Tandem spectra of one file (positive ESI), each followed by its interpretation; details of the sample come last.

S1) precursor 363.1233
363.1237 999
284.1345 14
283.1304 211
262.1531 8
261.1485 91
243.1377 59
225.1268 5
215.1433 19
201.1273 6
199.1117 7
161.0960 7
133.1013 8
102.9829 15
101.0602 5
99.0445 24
C17H24NaO5S+; most likely C17H24O5S as [M+Na]+. No structure assigned. Another ion of the same compound would help confirm this. tR 4.4 min.
Fragment ions: 99.0445 = C5H7O2+ | 102.9829 = CH4NaO2S+ | 215.1433 = C15H19O+ | 243.1377 = C16H19O2+ | 261.1485 = C16H21O3+ | 283.1304 = C16H20NaO3+ (CH4O2S lost) | 363.1237 = C17H24NaO5S+ (precursor)

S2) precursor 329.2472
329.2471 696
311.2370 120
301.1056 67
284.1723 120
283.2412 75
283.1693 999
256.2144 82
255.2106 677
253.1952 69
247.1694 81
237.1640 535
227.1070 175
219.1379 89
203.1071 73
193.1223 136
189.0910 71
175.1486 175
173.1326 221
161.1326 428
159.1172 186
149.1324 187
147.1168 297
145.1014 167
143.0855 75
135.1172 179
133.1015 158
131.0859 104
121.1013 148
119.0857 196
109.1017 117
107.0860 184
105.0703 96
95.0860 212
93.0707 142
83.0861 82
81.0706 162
The ion is C22H33O2+. A better scan would help confirm this. tR 4.4 min.
Fragment ions: 81.0706 = C6H9+ | 83.0861 = C6H11+ | 93.0707 = C7H9+ | 95.0860 = C7H11+ | 105.0703 = C8H9+ | 107.0860 = C8H11+ | 109.1017 = C8H13+ | 119.0857 = C9H11+ | 121.1013 = C9H13+ | 131.0859 = C10H11+ | 133.1015 = C10H13+ | 135.1172 = C10H15+ | 143.0855 = C11H11+ | 145.1014 = C11H13+ | 147.1168 = C11H15+ | 149.1324 = C11H17+ | 159.1172 = C12H15+ | 161.1326 = C12H17+ | 173.1326 = C13H17+ | 175.1486 = C13H19+ | 189.0910 = C12H13O2+ | 193.1223 = C12H17O2+ | 203.1071 = C13H15O2+ | 219.1379 = C14H19O2+ | 247.1694 = C16H23O2+ (C6H10 lost) | 253.1952 = C19H25+ (C3H8O2 lost) | 255.2106 = C19H27+ (C3H6O2 lost) | 311.2370 = C22H31O+ (H2O lost) | 329.2471 = C22H33O2+ (precursor)

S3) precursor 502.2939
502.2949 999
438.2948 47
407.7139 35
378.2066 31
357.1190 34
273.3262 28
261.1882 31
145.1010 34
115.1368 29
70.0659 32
Ion formula probably C27H45NNaO4S+. Another ion of the same compound would help confirm this. tR 4.4 min.

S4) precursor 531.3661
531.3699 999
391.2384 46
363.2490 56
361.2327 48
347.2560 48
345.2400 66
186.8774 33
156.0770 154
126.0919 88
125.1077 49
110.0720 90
Ion formula probably C30H52NaO6+. A better scan would help confirm this. tR 4.4 min.
Fragment ions: 345.2400 = C20H34NaO3+ | 347.2560 = C20H36NaO3+ | 531.3699 = C30H52NaO6+ (precursor)

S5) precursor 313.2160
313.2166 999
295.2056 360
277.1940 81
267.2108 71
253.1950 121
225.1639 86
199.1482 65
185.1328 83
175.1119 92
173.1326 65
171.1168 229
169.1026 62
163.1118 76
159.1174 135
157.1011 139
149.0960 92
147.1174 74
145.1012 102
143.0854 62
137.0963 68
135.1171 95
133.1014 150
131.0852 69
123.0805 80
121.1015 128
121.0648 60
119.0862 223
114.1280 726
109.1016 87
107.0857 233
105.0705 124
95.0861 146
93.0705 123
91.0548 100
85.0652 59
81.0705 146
The ion is C21H29O2+. tR 4.5 min.
Fragment ions: 81.0705 = C6H9+ | 85.0652 = C5H9O+ | 91.0548 = C7H7+ | 93.0705 = C7H9+ | 95.0861 = C7H11+ | 105.0705 = C8H9+ | 107.0857 = C8H11+ | 109.1016 = C8H13+ | 119.0862 = C9H11+ | 121.0648 = C8H9O+ | 121.1015 = C9H13+ | 123.0805 = C8H11O+ | 131.0852 = C10H11+ | 133.1014 = C10H13+ | 135.1171 = C10H15+ | 137.0963 = C9H13O+ | 143.0854 = C11H11+ | 145.1012 = C11H13+ | 147.1174 = C11H15+ | 149.0960 = C10H13O+ | 157.1011 = C12H13+ | 159.1174 = C12H15+ | 163.1118 = C11H15O+ | 171.1168 = C13H15+ | 173.1326 = C13H17+ | 175.1119 = C12H15O+ | 185.1328 = C14H17+ | 199.1482 = C15H19+ | 225.1639 = C17H21+ (C4H8O2 lost) | 253.1950 = C19H25+ (C2H4O2 lost) | 267.2108 = C20H27+ (CH2O2 lost) | 295.2056 = C21H27O+ (H2O lost) | 313.2166 = C21H29O2+ (precursor)
Candidates, with the chance of each: Alfadolone, CC12CC(=O)C3C(CCC4CC(O)CCC43C)C1CCC2C(=O)CO as [M+H-2H2O]+ (0.11) | dydrogesterone, CC(=O)C1CCC2C3C=CC4=CC(=O)CCC4(C)C3CCC12C as [M+H]+ (0.07) | not listed (0.82)

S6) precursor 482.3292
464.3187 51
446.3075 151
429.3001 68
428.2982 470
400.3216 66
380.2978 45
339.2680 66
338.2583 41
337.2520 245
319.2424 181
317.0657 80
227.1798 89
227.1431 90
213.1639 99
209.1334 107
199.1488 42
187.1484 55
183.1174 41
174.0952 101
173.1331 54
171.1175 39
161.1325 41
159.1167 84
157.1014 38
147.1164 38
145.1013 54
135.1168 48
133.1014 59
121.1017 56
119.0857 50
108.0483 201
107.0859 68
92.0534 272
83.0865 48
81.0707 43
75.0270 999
[M+H]+ of C27H47NO4S; a weak lead is CSCCNC(=O)CCC(C)C1CCC2C3C(O)CC4CC(O)CCC4(C)C3CC(O)C12C or something close to it. Likely class: Steroids and steroid derivatives. tR 4.5 min.
Fragment ions: 75.0270 = C3H7S+ | 81.0707 = C6H9+ | 83.0865 = C6H11+ | 92.0534 = C3H10NS+ | 107.0859 = C8H11+ | 108.0483 = C3H10NOS+ | 119.0857 = C9H11+ | 121.1017 = C9H13+ | 133.1014 = C10H13+ | 135.1168 = C10H15+ | 145.1013 = C11H13+ | 159.1167 = C12H15+ | 161.1325 = C12H17+ | 173.1331 = C13H17+ | 174.0952 = C8H16NOS+ | 183.1174 = C14H15+ | 187.1484 = C14H19+ | 199.1488 = C15H19+ | 209.1334 = C16H17+ | 213.1639 = C16H21+ | 227.1431 = C16H19O+ | 227.1798 = C17H23+ | 319.2424 = C24H31+ | 339.2680 = C24H35O+ | 380.2978 = C23H42NOS+ | 400.3216 = C26H42NO2+ (CH6O2S lost) | 428.2982 = C27H42NOS+ (3 H2O lost) | 464.3187 = C27H46NO3S+ (H2O lost)
Candidates for C27H47NO4S [M+H]+, with the chance of each: CSCCNC(=O)CCC(C)C1CCC2C3C(O)CC4CC(O)CCC4(C)C3CC(O)C12C (0.36) | CSCCNC(=O)CCC(C)C1CCC2C3C(O)C(O)C4CC(O)CCC4(C)C3CCC12C (0.14) | CSCCNC(=O)CCC(C)C1C(O)CC2C3C(O)CC4CC(O)CCC4(C)C3CCC21C (in silico) (0.03) | not listed (0.47)

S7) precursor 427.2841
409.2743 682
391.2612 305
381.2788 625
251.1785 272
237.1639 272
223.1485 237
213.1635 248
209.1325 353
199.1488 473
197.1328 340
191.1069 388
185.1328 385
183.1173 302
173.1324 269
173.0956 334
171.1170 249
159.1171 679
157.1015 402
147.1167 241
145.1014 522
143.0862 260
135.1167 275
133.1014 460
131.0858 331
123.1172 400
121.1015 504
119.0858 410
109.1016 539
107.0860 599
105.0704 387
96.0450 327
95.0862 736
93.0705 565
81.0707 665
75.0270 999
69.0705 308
The ion is C27H39O4+. tR 4.5 min.
Fragment ions: 69.0705 = C5H9+ | 81.0707 = C6H9+ | 93.0705 = C7H9+ | 95.0862 = C7H11+ | 105.0704 = C8H9+ | 107.0860 = C8H11+ | 109.1016 = C8H13+ | 119.0858 = C9H11+ | 121.1015 = C9H13+ | 123.1172 = C9H15+ | 131.0858 = C10H11+ | 133.1014 = C10H13+ | 135.1167 = C10H15+ | 143.0862 = C11H11+ | 145.1014 = C11H13+ | 147.1167 = C11H15+ | 157.1015 = C12H13+ | 159.1171 = C12H15+ | 171.1170 = C13H15+ | 173.0956 = C12H13O+ | 173.1324 = C13H17+ | 183.1173 = C14H15+ | 185.1328 = C14H17+ | 191.1069 = C12H15O2+ | 197.1328 = C15H17+ | 199.1488 = C15H19+ | 209.1325 = C16H17+ | 213.1635 = C16H21+ | 223.1485 = C17H19+ | 237.1639 = C18H21+ | 381.2788 = C26H37O2+ (CH2O2 lost) | 409.2743 = C27H37O3+ (H2O lost)

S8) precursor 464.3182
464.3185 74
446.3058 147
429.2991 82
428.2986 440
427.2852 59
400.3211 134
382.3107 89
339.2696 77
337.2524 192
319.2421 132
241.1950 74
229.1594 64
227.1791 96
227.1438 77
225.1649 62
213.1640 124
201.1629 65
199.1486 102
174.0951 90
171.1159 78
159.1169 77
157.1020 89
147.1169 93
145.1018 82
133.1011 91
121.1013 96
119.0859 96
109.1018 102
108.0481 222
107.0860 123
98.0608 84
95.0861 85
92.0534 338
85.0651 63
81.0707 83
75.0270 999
[M+H-H2O]+ of C27H47NO4S; best candidate, uncertain: CSCCNC(=O)CCC(C)C1CCC2C3C(O)CC4CC(O)CCC4(C)C3CC(O)C12C. tR 4.5 min.
Fragment ions: 75.0270 = C3H7S+ | 81.0707 = C6H9+ | 85.0651 = C5H9O+ | 92.0534 = C3H10NS+ | 95.0861 = C7H11+ | 98.0608 = C5H8NO+ | 107.0860 = C8H11+ | 108.0481 = C3H10NOS+ | 109.1018 = C8H13+ | 119.0859 = C9H11+ | 121.1013 = C9H13+ | 133.1011 = C10H13+ | 145.1018 = C11H13+ | 147.1169 = C11H15+ | 157.1020 = C12H13+ | 159.1169 = C12H15+ | 174.0951 = C8H16NOS+ | 199.1486 = C15H19+ | 213.1640 = C16H21+ | 225.1649 = C17H21+ | 227.1438 = C16H19O+ | 227.1791 = C17H23+ | 229.1594 = C16H21O+ | 241.1950 = C18H25+ | 319.2421 = C24H31+ | 337.2524 = C24H33O+ | 339.2696 = C24H35O+ | 382.3107 = C26H40NO+ (CH6O2S lost) | 400.3211 = C26H42NO2+ (CH4OS lost) | 428.2986 = C27H42NOS+ (2 H2O lost) | 464.3185 = C27H46NO3S+ (precursor)
Candidates for C27H47NO4S [M+H-H2O]+, with the chance of each: CSCCNC(=O)CCC(C)C1CCC2C3C(O)CC4CC(O)CCC4(C)C3CC(O)C12C (0.56) | CSCCNC(=O)CCC(C)C1CCC2C3C(O)C(O)C4CC(O)CCC4(C)C3CCC12C (0.09) | not listed (0.35)

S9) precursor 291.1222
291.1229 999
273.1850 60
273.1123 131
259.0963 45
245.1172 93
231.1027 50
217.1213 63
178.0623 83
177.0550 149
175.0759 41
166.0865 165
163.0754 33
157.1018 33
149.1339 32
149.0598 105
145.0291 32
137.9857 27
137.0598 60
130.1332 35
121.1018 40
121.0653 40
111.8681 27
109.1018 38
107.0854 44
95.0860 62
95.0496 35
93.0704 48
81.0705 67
Ion formula probably C16H19O5+. tR 4.5 min.
Fragment ions: 81.0705 = C6H9+ | 93.0704 = C7H9+ | 95.0496 = C6H7O+ | 95.0860 = C7H11+ | 107.0854 = C8H11+ | 109.1018 = C8H13+ | 121.0653 = C8H9O+ | 121.1018 = C9H13+ | 137.0598 = C8H9O2+ | 145.0291 = C9H5O2+ | 149.0598 = C9H9O2+ | 157.1018 = C12H13+ | 163.0754 = C10H11O2+ | 175.0759 = C11H11O2+ | 177.0550 = C10H9O3+ | 178.0623 = C10H10O3+• | 231.1027 = C14H15O3+ (C2H4O2 lost) | 245.1172 = C15H17O3+ (CH2O2 lost) | 259.0963 = C15H15O4+ (CH4O lost) | 273.1123 = C16H17O4+ (H2O lost) | 291.1229 = C16H19O5+ (precursor)
Candidates for C16H18O5 [M+H]+, with the chance of each: CC(=CCc1cc(C)c2c(c1O)C(=O)OC2)CCC(=O)O (0.21) | not listed (0.79)

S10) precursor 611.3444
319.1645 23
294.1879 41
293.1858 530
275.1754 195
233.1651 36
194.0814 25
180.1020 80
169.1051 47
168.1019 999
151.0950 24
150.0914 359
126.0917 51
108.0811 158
Ion formula probably C33H47N4O7+. tR 4.5 min.
Fragment ions: 108.0811 = C7H10N+ | 126.0917 = C7H12NO+ | 150.0914 = C9H12NO+ | 168.1019 = C9H14NO2+ | 180.1020 = C10H14NO2+ | 275.1754 = C16H23N2O2+ | 293.1858 = C16H25N2O3+

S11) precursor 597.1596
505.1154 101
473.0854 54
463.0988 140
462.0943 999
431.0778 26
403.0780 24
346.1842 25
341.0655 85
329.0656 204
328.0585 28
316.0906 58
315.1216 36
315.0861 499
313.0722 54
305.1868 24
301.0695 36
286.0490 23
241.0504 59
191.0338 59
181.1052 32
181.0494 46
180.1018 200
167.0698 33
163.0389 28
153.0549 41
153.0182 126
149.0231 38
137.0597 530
Ion formula probably C30H29O13+. tR 4.5 min.
Fragment ions: 137.0597 = C8H9O2+ | 153.0182 = C7H5O4+ | 153.0549 = C8H9O3+ | 181.0494 = C9H9O4+ | 191.0338 = C10H7O4+ | 241.0504 = C14H9O4+ | 313.0722 = C17H13O6+ | 315.0861 = C17H15O6+ | 329.0656 = C17H13O7+ | 341.0655 = C18H13O7+ | 462.0943 = C25H18O9+• | 505.1154 = C27H21O10+ (C3H8O3 lost)

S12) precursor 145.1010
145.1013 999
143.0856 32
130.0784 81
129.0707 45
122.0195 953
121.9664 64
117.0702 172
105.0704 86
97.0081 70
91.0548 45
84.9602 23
The ion is C11H13+. tR 4.6 min.

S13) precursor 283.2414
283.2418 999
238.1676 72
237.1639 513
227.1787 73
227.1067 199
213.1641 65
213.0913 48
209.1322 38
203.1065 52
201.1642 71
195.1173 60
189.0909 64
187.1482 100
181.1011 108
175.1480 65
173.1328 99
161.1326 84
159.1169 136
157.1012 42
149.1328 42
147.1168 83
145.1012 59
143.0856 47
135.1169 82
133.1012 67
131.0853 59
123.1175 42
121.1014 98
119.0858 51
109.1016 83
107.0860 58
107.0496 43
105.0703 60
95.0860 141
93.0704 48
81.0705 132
Ion formula probably C21H31+. tR 4.6 min.
Fragment ions: 81.0705 = C6H9+ | 93.0704 = C7H9+ | 95.0860 = C7H11+ | 105.0703 = C8H9+ | 107.0860 = C8H11+ | 109.1016 = C8H13+ | 119.0858 = C9H11+ | 121.1014 = C9H13+ | 123.1175 = C9H15+ | 131.0853 = C10H11+ | 133.1012 = C10H13+ | 135.1169 = C10H15+ | 143.0856 = C11H11+ | 145.1012 = C11H13+ | 147.1168 = C11H15+ | 149.1328 = C11H17+ | 157.1012 = C12H13+ | 159.1169 = C12H15+ | 161.1326 = C12H17+ | 173.1328 = C13H17+ | 175.1480 = C13H19+ | 187.1482 = C14H19+ (C7H12 lost) | 201.1642 = C15H21+ (C6H10 lost) | 213.1641 = C16H21+ (C5H10 lost) | 283.2418 = C21H31+ (precursor)

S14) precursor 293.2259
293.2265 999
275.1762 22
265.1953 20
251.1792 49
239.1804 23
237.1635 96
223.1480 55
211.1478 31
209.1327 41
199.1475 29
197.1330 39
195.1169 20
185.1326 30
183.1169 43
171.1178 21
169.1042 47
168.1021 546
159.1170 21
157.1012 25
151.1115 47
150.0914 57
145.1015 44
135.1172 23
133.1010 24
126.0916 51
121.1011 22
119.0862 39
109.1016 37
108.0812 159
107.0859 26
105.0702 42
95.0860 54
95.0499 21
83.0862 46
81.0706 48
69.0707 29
Ion formula probably C22H29+. Another ion of the same compound would help confirm this. tR 4.6 min.

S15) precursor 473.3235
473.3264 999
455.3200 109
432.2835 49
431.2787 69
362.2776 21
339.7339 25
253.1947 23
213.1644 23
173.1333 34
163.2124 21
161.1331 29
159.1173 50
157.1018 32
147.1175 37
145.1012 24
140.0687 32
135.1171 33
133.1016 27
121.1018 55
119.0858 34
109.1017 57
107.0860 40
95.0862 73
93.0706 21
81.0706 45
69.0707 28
C27H46NaO5+; most likely C27H46O5 as [M+Na]+. No structure assigned. tR 4.6 min.
Fragment ions: 69.0707 = C5H9+ | 81.0706 = C6H9+ | 93.0706 = C7H9+ | 95.0862 = C7H11+ | 107.0860 = C8H11+ | 109.1017 = C8H13+ | 119.0858 = C9H11+ | 121.1018 = C9H13+ | 133.1016 = C10H13+ | 135.1171 = C10H15+ | 145.1012 = C11H13+ | 147.1175 = C11H15+ | 157.1018 = C12H13+ | 159.1173 = C12H15+ | 161.1331 = C12H17+ | 173.1333 = C13H17+ | 213.1644 = C16H21+ | 253.1947 = C19H25+ | 431.2787 = C24H40NaO5+ (C3H6 lost) | 473.3264 = C27H46NaO5+ (precursor)

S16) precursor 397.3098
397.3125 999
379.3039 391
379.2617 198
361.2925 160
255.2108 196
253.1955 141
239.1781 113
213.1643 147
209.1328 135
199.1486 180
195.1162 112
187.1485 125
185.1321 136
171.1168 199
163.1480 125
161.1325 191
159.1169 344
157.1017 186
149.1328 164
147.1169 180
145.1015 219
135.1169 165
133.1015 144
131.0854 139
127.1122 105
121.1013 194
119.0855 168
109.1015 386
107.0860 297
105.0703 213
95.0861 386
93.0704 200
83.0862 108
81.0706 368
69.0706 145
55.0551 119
The ion is C27H41O2+. Likely class: Steroids and steroid derivatives. tR 4.6 min.
Fragment ions: 55.0551 = C4H7+ | 69.0706 = C5H9+ | 81.0706 = C6H9+ | 83.0862 = C6H11+ | 93.0704 = C7H9+ | 95.0861 = C7H11+ | 105.0703 = C8H9+ | 107.0860 = C8H11+ | 109.1015 = C8H13+ | 119.0855 = C9H11+ | 121.1013 = C9H13+ | 127.1122 = C8H15O+ | 131.0854 = C10H11+ | 133.1015 = C10H13+ | 135.1169 = C10H15+ | 145.1015 = C11H13+ | 147.1169 = C11H15+ | 149.1328 = C11H17+ | 157.1017 = C12H13+ | 159.1169 = C12H15+ | 161.1325 = C12H17+ | 163.1480 = C12H19+ | 171.1168 = C13H15+ | 185.1321 = C14H17+ | 187.1485 = C14H19+ | 199.1486 = C15H19+ | 209.1328 = C16H17+ | 213.1643 = C16H21+ | 253.1955 = C19H25+ | 255.2108 = C19H27+ | 397.3125 = C27H41O2+ (precursor)

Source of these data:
Source: Rattus norvegicus
MS platform: Q Exactive
Preparation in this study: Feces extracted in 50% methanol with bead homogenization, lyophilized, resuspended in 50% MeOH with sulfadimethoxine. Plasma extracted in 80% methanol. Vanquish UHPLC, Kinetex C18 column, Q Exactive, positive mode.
Run details: material: feces; extract: methanol-water methanol-water (1:1); strain: Sprague Dawley; time: time point 3; sleep: sleep deprivation; treatment: prebiotic diet (GOS and polydextrose); method: C18 reverse phase, positive mode, Q Exactive; latitude and longitude as deposited: 42.06 N, 87.67 W
Data set: ONR Primary - Stool and Plasma
Keywords: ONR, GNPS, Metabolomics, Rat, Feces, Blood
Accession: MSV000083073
